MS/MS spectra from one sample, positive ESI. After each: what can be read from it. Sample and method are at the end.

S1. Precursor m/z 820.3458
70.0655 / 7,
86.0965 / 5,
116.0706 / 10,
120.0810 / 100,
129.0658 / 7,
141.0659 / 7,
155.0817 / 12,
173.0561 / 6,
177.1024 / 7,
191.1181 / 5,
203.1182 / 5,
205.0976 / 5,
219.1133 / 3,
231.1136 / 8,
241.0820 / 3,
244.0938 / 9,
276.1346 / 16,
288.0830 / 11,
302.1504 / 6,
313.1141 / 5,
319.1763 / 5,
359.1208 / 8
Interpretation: Fragments with one fitting formula: 173.0561 C6H9N2O4+, 155.0817 C7H11N2O2+, 141.0659 C6H9N2O2+, 129.0658 C5H9N2O2+, 120.0810 C8H10N+, 116.0706 C5H10NO2+, 70.0655 C4H8N+. Possible markers: 120.0810 (phenylalanine immonium). RT = 2.5 min

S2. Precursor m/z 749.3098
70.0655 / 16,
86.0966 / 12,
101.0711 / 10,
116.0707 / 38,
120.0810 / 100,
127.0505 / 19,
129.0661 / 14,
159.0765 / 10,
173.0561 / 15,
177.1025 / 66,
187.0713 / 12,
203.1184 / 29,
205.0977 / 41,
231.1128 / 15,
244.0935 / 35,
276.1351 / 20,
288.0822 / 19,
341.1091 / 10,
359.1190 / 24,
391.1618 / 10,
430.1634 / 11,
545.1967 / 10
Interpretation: Ion formula probably C32H45N8O13+. Estimated probability 0.58. RT = 2.4 min.
Peaks:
  70.0655 C4H8N+
  86.0966 C5H12N+
  101.0711 C4H9N2O+
  116.0707 C5H10NO2+
  120.0810 C8H10N+
  127.0505 C5H7N2O2+
  129.0661 C5H9N2O2+
  159.0765 C6H11N2O3+
  173.0561 C6H9N2O4+
  177.1025 C10H13N2O+
  187.0713 C7H11N2O4+
  203.1184 C12H15N2O+
  205.0977 C11H13N2O2+
  231.1128 C13H15N2O2+
  276.1351 C14H18N3O3+

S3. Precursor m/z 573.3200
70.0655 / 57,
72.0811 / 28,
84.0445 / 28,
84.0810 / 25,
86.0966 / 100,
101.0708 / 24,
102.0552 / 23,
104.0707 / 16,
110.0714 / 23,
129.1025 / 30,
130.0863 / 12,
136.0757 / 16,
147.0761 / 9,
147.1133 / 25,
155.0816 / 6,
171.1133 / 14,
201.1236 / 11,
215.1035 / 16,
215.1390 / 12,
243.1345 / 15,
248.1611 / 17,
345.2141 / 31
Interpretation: Ranked ion formulas (unconfirmed): C28H49N2O8S+, score 0.12. Fragments with one fitting formula: 171.1133 C8H15N2O2+, 155.0816 C7H11N2O2+, 147.1133 C6H15N2O2+, 147.0761 C5H11N2O3+, 136.0757 C8H10NO+, 130.0863 C6H12NO2+, 129.1025 C6H13N2O+, 110.0714 C5H8N3+, 104.0707 C4H10NO2+, 102.0552 C4H8NO2+, 101.0708 C4H9N2O+, 86.0966 C5H12N+, 84.0810 C5H10N+, 84.0445 C4H6NO+, 72.0811 C4H10N+, 70.0655 C4H8N+. Possible markers: 136.0757 (tyrosine immonium), 110.0714 (histidine immonium), 86.0966 (leucine or isoleucine immonium). RT = 2.3 min

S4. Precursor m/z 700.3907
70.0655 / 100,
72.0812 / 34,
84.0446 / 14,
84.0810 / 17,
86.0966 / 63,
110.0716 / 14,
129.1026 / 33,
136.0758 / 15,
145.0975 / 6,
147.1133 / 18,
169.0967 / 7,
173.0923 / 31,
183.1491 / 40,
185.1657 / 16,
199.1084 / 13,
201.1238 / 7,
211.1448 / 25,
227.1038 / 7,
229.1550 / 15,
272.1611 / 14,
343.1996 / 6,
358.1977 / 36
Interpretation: Ion formula probably C31H54N7O11+. Estimated probability 0.79. RT = 2.5 min.
Peaks:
  70.0655 C4H8N+
  72.0812 C4H10N+
  84.0446 C4H6NO+
  84.0810 C5H10N+
  86.0966 C5H12N+
  110.0716 C5H8N3+
  129.1026 C6H13N2O+
  136.0758 C8H10NO+
  145.0975 C6H13N2O2+
  147.1133 C6H15N2O2+
  169.0967 C8H13N2O2+
  173.0923 C7H13N2O3+
  183.1491 C10H19N2O+
  185.1657 C10H21N2O+
  199.1084 C9H15N2O3+
  201.1238 C9H17N2O3+
  211.1448 C11H19N2O2+
  229.1550 C11H21N2O3+

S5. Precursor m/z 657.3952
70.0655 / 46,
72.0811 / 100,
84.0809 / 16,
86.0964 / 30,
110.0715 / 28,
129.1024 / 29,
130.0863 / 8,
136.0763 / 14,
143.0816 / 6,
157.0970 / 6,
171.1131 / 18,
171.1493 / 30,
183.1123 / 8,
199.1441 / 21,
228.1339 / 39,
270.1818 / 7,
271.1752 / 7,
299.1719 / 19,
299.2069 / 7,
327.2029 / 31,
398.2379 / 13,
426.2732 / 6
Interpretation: Fragments with one fitting formula: 171.1493 C9H19N2O+, 171.1131 C8H15N2O2+, 143.0816 C6H11N2O2+, 136.0763 C8H10NO+, 130.0863 C6H12NO2+, 129.1024 C6H13N2O+, 110.0715 C5H8N3+, 86.0964 C5H12N+, 84.0809 C5H10N+, 72.0811 C4H10N+, 70.0655 C4H8N+. Possible markers: 110.0715 (histidine immonium), 86.0964 (leucine or isoleucine immonium), 84.0809 (lysine or pipecolate immonium). RT = 2.3 min

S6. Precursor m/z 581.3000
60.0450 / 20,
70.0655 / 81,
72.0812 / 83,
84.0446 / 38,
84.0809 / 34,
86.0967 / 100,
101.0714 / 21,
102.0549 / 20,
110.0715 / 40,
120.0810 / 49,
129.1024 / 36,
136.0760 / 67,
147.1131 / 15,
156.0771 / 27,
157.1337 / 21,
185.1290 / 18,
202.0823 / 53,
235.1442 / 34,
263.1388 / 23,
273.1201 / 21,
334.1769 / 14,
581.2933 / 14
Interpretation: Ranked ion formulas (unconfirmed): C28H45N4O7S+, score 0.15. Fragments with one fitting formula: 157.1337 C8H17N2O+, 156.0771 C6H10N3O2+, 147.1131 C6H15N2O2+, 136.0760 C8H10NO+, 129.1024 C6H13N2O+, 120.0810 C8H10N+, 110.0715 C5H8N3+, 102.0549 C4H8NO2+, 101.0714 C4H9N2O+, 86.0967 C5H12N+, 84.0809 C5H10N+, 84.0446 C4H6NO+, 72.0812 C4H10N+, 70.0655 C4H8N+, 60.0450 C2H6NO+. Possible markers: 136.0760 (tyrosine immonium), 120.0810 (phenylalanine immonium), 110.0715 (histidine immonium). RT = 2.5 min

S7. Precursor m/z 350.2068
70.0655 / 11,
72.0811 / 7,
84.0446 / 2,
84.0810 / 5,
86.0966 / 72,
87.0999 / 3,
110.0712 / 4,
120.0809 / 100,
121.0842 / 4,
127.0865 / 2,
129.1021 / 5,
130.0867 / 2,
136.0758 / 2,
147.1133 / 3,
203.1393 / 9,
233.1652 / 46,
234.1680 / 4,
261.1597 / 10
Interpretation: Tentatively Phe-Ile-Ala, CCC(C)C(NC(=O)C(N)Cc1ccccc1)C(=O)NC(C)C(=O)O or a related isomer (C18H27N3O4, [M+H]+). Estimated probability 0.52. RT = 2.4 min.
Possible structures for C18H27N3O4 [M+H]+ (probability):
  Phe-Ile-Ala, CCC(C)C(NC(=O)C(N)Cc1ccccc1)C(=O)NC(C)C(=O)O, p=7%
  Leu-Phe-Ala, CC(C)CC(N)C(=O)NC(Cc1ccccc1)C(=O)NC(C)C(=O)O, p=6%
  Ile-Phe-Ala, CCC(C)C(N)C(=O)NC(Cc1ccccc1)C(=O)NC(C)C(=O)O, p=4%
  Phe-Ala-Ile, CCC(C)C(NC(=O)C(C)NC(=O)C(N)Cc1ccccc1)C(=O)O, p=3%
  other, p=80%
Peaks:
  70.0655 C4H8N+
  72.0811 C4H10N+
  84.0810 C5H10N+
  86.0966 C5H12N+
  110.0712 C5H8N3+
  120.0809 C8H10N+
  129.1021 C6H13N2O+
  203.1393 C9H19N2O3+
  233.1652 C14H21N2O+
  261.1597 C15H21N2O2+ (C3H7NO2 lost)

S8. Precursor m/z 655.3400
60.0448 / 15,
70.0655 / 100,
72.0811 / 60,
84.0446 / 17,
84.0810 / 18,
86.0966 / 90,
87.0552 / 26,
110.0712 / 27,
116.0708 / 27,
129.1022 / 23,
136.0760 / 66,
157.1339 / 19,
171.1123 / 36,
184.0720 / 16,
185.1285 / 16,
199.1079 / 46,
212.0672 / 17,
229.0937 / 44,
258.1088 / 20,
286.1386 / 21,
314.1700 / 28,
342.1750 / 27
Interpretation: Likely formula C28H46N8O10 ([M+H]+, ion C28H47N8O10+). Estimated probability 0.74. RT = 2.5 min.
Peaks:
  60.0448 C2H6NO+
  70.0655 C4H8N+
  72.0811 C4H10N+
  84.0446 C4H6NO+
  84.0810 C5H10N+
  86.0966 C5H12N+
  87.0552 C3H7N2O+
  110.0712 C5H8N3+
  116.0708 C5H10NO2+
  129.1022 C6H13N2O+
  136.0760 C8H10NO+
  157.1339 C8H17N2O+
  171.1123 C8H15N2O2+
  184.0720 C7H10N3O3+
  185.1285 C9H17N2O2+
  199.1079 C9H15N2O3+
  212.0672 C8H10N3O4+
  229.0937 C8H13N4O4+
  258.1088 C10H16N3O5+

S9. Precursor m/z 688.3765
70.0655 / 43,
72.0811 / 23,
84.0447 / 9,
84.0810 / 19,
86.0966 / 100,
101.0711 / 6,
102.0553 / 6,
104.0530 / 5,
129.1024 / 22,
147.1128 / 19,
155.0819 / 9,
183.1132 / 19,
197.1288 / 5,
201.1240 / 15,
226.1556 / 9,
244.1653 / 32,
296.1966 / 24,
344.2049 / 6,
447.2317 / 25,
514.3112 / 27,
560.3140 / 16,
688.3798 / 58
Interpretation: Likely formula C30H51N9O8 ([M+Na]+, ion C30H51N9NaO8+). This ion alone may not settle the call. Estimated probability 0.87. RT = 2.4 min.
Peaks:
  70.0655 C4H8N+
  72.0811 C4H10N+
  84.0447 C4H6NO+
  84.0810 C5H10N+
  86.0966 C5H12N+
  101.0711 C4H9N2O+
  102.0553 C4H8NO2+
  129.1024 C6H13N2O+
  147.1128 C6H15N2O2+
  155.0819 C7H11N2O2+
  183.1132 C9H15N2O2+
  197.1288 C10H17N2O2+
  201.1240 C9H17N2O3+
  226.1556 C11H20N3O2+
  244.1653 C11H22N3O3+
  296.1966 C15H26N3O3+
  688.3798 precursor

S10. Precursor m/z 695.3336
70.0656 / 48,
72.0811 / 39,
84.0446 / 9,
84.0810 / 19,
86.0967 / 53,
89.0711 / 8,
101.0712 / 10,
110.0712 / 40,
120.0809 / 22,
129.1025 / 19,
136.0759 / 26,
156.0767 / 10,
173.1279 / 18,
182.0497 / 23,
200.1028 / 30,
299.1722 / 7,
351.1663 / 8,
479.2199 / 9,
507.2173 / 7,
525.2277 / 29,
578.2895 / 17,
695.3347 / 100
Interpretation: Ion formula probably C28H48N8NaO11+. This ion alone may not settle the call. Estimated probability 0.65. RT = 2.5 min.
Peaks:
  70.0656 C4H8N+
  72.0811 C4H10N+
  84.0446 C4H6NO+
  84.0810 C5H10N+
  86.0967 C5H12N+
  89.0711 C3H9N2O+
  101.0712 C4H9N2O+
  110.0712 C5H8N3+
  120.0809 C8H10N+
  129.1025 C6H13N2O+
  136.0759 C8H10NO+
  156.0767 C6H10N3O2+
  173.1279 C8H17N2O2+
  200.1028 C8H14N3O3+
  695.3347 precursor

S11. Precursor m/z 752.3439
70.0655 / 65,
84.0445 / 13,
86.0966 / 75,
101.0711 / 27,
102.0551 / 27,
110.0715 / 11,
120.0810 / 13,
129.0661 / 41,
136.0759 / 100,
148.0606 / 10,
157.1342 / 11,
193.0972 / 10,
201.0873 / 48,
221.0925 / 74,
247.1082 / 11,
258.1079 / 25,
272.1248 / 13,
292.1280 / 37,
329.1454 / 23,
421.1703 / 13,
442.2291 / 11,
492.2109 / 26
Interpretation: Likely formula C33H49N7O13 ([M+H]+, ion C33H50N7O13+). Estimated probability 0.89. RT = 2.5 min.
Possible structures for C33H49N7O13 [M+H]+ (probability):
  CC(C)CC(NC(=O)C(C)NC(=O)C(CCC(=O)O)NC(=O)C(C)NC(=O)CNC(=O)C(N)Cc1ccc(O)cc1)C(=O)NC(CCC(=O)O)C(=O)O (in silico), p=7%
  CCC(C)C(NC(=O)C(C)NC(=O)C(CCC(=O)O)NC(=O)C(C)NC(=O)CNC(=O)C(N)Cc1ccc(O)cc1)C(=O)NC(CCC(=O)O)C(=O)O (in silico), p=3%
  other, p=90%
Peaks:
  70.0655 C4H8N+
  84.0445 C4H6NO+
  86.0966 C5H12N+
  101.0711 C4H9N2O+
  102.0551 C4H8NO2+
  110.0715 C5H8N3+
  120.0810 C8H10N+
  129.0661 C5H9N2O2+
  136.0759 C8H10NO+
  148.0606 C5H10NO4+
  157.1342 C8H17N2O+
  193.0972 C10H13N2O2+
  201.0873 C8H13N2O4+
  221.0925 C11H13N2O3+
  247.1082 C13H15N2O3+
  258.1079 C10H16N3O5+
  421.1703 C18H29O11+

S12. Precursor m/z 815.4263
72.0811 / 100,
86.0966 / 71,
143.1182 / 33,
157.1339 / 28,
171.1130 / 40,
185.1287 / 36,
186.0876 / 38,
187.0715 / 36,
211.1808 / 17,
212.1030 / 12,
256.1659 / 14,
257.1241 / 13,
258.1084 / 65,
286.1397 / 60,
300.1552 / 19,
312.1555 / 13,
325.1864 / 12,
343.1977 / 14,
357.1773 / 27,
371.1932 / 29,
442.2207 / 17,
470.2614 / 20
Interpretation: Fragments with one fitting formula: 171.1130 C8H15N2O2+, 157.1339 C8H17N2O+, 143.1182 C7H15N2O+, 86.0966 C5H12N+, 72.0811 C4H10N+. Possible markers: 86.0966 (leucine or isoleucine immonium). RT = 2.5 min

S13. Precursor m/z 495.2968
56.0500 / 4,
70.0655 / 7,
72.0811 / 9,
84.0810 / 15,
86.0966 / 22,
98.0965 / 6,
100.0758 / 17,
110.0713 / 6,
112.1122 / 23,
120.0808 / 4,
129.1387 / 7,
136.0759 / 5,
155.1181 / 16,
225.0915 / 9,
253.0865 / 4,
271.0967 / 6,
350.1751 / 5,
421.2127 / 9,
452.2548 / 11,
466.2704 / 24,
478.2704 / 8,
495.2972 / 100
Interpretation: Likely formula C28H38N4O4 ([M+H]+, ion C28H39N4O4+). Estimated probability 0.84. RT = 2.4 min.
Possible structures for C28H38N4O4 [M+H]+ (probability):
  O=C1CC2NCCCNCCCCN(CCCN1)C(=O)CCc1ccc(O)c(c1)Oc1ccc2cc1 (in silico), p=17%
  other, p=83%
Peaks:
  56.0500 C3H6N+
  70.0655 C4H8N+
  72.0811 C4H10N+
  84.0810 C5H10N+
  86.0966 C5H12N+
  98.0965 C6H12N+
  100.0758 C5H10NO+
  110.0713 C5H8N3+
  112.1122 C7H14N+
  120.0808 C8H10N+
  129.1387 C7H17N2+
  136.0759 C8H10NO+
  155.1181 C8H15N2O+
  225.0915 C15H13O2+
  253.0865 C16H13O3+
  271.0967 C16H15O4+
  350.1751 C22H24NO3+
  421.2127 C25H29N2O4+ (C3H10N2 lost)
  452.2548 C26H34N3O4+ (C2H5N lost)
  466.2704 C27H36N3O4+ (CH3N lost)
  478.2704 C28H36N3O4+ (NH3 lost)
  495.2972 precursor

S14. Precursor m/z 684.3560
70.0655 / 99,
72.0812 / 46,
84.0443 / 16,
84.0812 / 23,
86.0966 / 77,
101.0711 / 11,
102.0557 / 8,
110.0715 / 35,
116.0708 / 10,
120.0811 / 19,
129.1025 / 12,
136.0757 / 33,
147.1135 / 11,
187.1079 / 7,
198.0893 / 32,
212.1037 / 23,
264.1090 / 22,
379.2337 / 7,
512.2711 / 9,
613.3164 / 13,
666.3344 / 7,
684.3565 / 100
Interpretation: Fragments with one fitting formula: 147.1135 C6H15N2O2+, 136.0757 C8H10NO+, 129.1025 C6H13N2O+, 120.0811 C8H10N+, 116.0708 C5H10NO2+, 110.0715 C5H8N3+, 102.0557 C4H8NO2+, 101.0711 C4H9N2O+, 86.0966 C5H12N+, 84.0812 C5H10N+, 84.0443 C4H6NO+, 72.0812 C4H10N+, 70.0655 C4H8N+. Possible markers: 136.0757 (tyrosine immonium), 120.0811 (phenylalanine immonium), 110.0715 (histidine immonium). RT = 2.6 min

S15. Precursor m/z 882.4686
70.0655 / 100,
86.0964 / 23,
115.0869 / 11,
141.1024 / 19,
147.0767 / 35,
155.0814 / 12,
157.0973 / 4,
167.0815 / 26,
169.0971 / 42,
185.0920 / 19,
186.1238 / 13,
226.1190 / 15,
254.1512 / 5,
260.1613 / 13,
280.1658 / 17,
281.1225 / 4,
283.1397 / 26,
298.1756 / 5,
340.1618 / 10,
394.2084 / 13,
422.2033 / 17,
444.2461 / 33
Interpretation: Ion formula probably C38H64N11O13+. Estimated probability 0.50. RT = 2.4 min.
Peaks:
  70.0655 C4H8N+
  86.0964 C5H12N+
  115.0869 C5H11N2O+
  141.1024 C7H13N2O+
  147.0767 C5H11N2O3+
  155.0814 C7H11N2O2+
  157.0973 C7H13N2O2+
  167.0815 C8H11N2O2+
  169.0971 C8H13N2O2+
  185.0920 C8H13N2O3+
  186.1238 C8H16N3O2+
  226.1190 C10H16N3O3+
  254.1512 C12H20N3O3+
  280.1658 C14H22N3O3+
  298.1756 C14H24N3O4+

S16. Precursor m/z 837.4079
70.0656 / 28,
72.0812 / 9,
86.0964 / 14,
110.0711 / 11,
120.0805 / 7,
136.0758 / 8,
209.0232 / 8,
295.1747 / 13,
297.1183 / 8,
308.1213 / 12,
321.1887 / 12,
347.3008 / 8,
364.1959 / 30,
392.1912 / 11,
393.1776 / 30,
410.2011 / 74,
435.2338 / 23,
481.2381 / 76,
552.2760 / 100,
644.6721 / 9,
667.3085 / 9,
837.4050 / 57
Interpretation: Fragments with one fitting formula: 136.0758 C8H10NO+, 120.0805 C8H10N+, 110.0711 C5H8N3+, 86.0964 C5H12N+, 72.0812 C4H10N+, 70.0656 C4H8N+. Possible markers: 70.0656 (proline immonium). RT = 2.5 min

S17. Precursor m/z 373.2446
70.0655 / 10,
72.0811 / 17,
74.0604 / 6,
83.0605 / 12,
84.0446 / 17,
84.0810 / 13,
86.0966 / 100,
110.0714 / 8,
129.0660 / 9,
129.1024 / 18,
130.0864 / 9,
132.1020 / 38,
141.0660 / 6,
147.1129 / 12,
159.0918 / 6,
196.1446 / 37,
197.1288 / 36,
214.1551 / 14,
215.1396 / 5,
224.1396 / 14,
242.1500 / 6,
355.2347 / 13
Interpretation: Tentatively Gln-Leu-Ile, CCC(C)C(NC(=O)C(CC(C)C)NC(=O)C(N)CCC(N)=O)C(=O)O or a related isomer (C17H32N4O5, [M+H]+). Estimated probability 0.52. RT = 2.6 min.
Possible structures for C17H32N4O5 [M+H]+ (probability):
  Gln-Ile-Leu, CCC(C)C(NC(=O)C(N)CCC(N)=O)C(=O)NC(CC(C)C)C(=O)O, p=8%
  Gln-Leu-Ile, CCC(C)C(NC(=O)C(CC(C)C)NC(=O)C(N)CCC(N)=O)C(=O)O, p=5%
  Gln-Leu-Leu, CC(C)CC(NC(=O)C(CC(C)C)NC(=O)C(N)CCC(N)=O)C(=O)O, p=5%
  other, p=82%
Peaks:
  70.0655 C4H8N+
  72.0811 C4H10N+
  74.0604 C3H8NO+
  83.0605 C4H7N2+
  84.0446 C4H6NO+
  84.0810 C5H10N+
  86.0966 C5H12N+
  110.0714 C5H8N3+
  129.0660 C5H9N2O2+
  129.1024 C6H13N2O+
  130.0864 C6H12NO2+
  132.1020 C6H14NO2+
  141.0660 C6H9N2O2+
  147.1129 C6H15N2O2+
  159.0918 C10H11N2+
  196.1446 C10H18N3O+
  197.1288 C10H17N2O2+
  214.1551 C10H20N3O2+
  215.1396 C10H19N2O3+
  224.1396 C11H18N3O2+
  242.1500 C11H20N3O3+
  355.2347 C17H31N4O4+ (H2O lost)

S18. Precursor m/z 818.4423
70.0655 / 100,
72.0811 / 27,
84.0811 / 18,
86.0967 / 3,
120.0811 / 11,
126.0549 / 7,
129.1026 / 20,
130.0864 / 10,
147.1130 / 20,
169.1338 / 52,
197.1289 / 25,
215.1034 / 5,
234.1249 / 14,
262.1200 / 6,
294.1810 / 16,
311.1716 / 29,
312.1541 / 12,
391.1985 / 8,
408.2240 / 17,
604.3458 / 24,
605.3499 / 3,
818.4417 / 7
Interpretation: Tentatively CC(C)C(N)C(=O)NC(CC(=O)O)C(=O)N1CCCC1C(=O)NC(C(=O)NC(CC(N)=O)C(=O)NC(Cc1ccccc1)C(=O)NC(CCCCN)C(=O)O)C(C)C or a related isomer (C38H59N9O11, [M+H]+). Estimated probability 0.61. RT = 2.5 min.
Possible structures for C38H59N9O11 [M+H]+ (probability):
  CC(C)C(N)C(=O)NC(CC(=O)O)C(=O)N1CCCC1C(=O)NC(C(=O)NC(CC(N)=O)C(=O)NC(Cc1ccccc1)C(=O)NC(CCCCN)C(=O)O)C(C)C, p=61%
  other, p=39%
Peaks:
  70.0655 C4H8N+
  72.0811 C4H10N+
  84.0811 C5H10N+
  120.0811 C8H10N+
  126.0549 C6H8NO2+
  129.1026 C6H13N2O+
  130.0864 C6H12NO2+
  147.1130 C6H15N2O2+
  169.1338 C9H17N2O+
  197.1289 C10H17N2O2+
  234.1249 C12H16N3O2+
  294.1810 C15H24N3O3+
  312.1541 C10H18N9O3+
  818.4417 precursor

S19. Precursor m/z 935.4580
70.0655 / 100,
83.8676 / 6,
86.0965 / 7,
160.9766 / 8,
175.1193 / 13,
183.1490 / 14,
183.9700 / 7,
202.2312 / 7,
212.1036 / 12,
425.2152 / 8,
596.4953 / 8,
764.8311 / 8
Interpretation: Fragments with one fitting formula: 86.0965 C5H12N+, 70.0655 C4H8N+. Possible markers: 70.0655 (proline immonium). RT = 2.3 min

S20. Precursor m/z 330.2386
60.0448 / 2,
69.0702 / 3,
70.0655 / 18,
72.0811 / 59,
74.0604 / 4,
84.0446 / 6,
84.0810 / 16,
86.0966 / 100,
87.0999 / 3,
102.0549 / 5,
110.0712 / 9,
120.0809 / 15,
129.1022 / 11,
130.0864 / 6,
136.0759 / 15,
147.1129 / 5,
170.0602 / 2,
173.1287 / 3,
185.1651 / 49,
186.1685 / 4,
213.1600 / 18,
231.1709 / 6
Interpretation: Likely formula C16H31N3O4 ([M+H]+, ion C16H32N3O4+). Estimated probability 0.98. RT = 2.4 min.
Possible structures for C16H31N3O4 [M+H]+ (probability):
  Leu-Val-Val, CC(C)CC(N)C(=O)NC(C(=O)NC(C(=O)O)C(C)C)C(C)C, p=11%
  Ile-Val-Val, CCC(C)C(N)C(=O)NC(C(=O)NC(C(=O)O)C(C)C)C(C)C, p=5%
  Val-Ile-Val, CCC(C)C(NC(=O)C(N)C(C)C)C(=O)NC(C(=O)O)C(C)C, p=5%
  Val-Leu-Val, CC(C)CC(NC(=O)C(N)C(C)C)C(=O)NC(C(=O)O)C(C)C, p=3%
  other, p=76%
Peaks:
  70.0655 C4H8N+
  72.0811 C4H10N+
  84.0446 C4H6NO+
  84.0810 C5H10N+
  86.0966 C5H12N+
  102.0549 C4H8NO2+
  110.0712 C5H8N3+
  120.0809 C8H10N+
  129.1022 C6H13N2O+
  130.0864 C6H12NO2+
  136.0759 C8H10NO+
  147.1129 C6H15N2O2+
  185.1651 C10H21N2O+
  213.1600 C11H21N2O2+
  231.1709 C11H23N2O3+ (C5H9NO lost)

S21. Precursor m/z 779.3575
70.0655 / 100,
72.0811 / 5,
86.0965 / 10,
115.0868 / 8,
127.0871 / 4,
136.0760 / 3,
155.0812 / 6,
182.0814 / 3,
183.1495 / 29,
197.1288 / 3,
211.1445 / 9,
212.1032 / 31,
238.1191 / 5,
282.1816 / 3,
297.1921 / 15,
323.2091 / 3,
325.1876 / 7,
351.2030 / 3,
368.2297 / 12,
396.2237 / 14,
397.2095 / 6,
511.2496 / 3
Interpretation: Ion formula probably C34H51N8O13+. Estimated probability 0.81. RT = 2.6 min.
Peaks:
  70.0655 C4H8N+
  72.0811 C4H10N+
  86.0965 C5H12N+
  115.0868 C5H11N2O+
  155.0812 C7H11N2O2+
  183.1495 C10H19N2O+
  211.1445 C11H19N2O2+
  212.1032 C9H14N3O3+
  238.1191 C11H16N3O3+

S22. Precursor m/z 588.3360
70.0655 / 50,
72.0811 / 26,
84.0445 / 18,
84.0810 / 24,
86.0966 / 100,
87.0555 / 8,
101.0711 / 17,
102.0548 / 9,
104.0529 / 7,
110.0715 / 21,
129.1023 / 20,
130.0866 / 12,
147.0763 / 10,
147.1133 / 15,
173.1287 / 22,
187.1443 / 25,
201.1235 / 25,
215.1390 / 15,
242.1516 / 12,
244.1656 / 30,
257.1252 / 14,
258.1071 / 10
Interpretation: Fragments with one fitting formula: 173.1287 C8H17N2O2+, 147.1133 C6H15N2O2+, 147.0763 C5H11N2O3+, 130.0866 C6H12NO2+, 129.1023 C6H13N2O+, 110.0715 C5H8N3+, 102.0548 C4H8NO2+, 101.0711 C4H9N2O+, 87.0555 C3H7N2O+, 86.0966 C5H12N+, 84.0810 C5H10N+, 84.0445 C4H6NO+, 72.0811 C4H10N+, 70.0655 C4H8N+. Possible markers: 110.0715 (histidine immonium), 86.0966 (leucine or isoleucine immonium), 84.0810 (lysine or pipecolate immonium). RT = 2.4 min

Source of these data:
Source: Mus musculus
Acquired on: Q Exactive
Extract: methanol-water (1:1)
Material: caecum
Method: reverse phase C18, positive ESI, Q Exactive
Project: ABX 3D Mouse Plates 1-16
Repository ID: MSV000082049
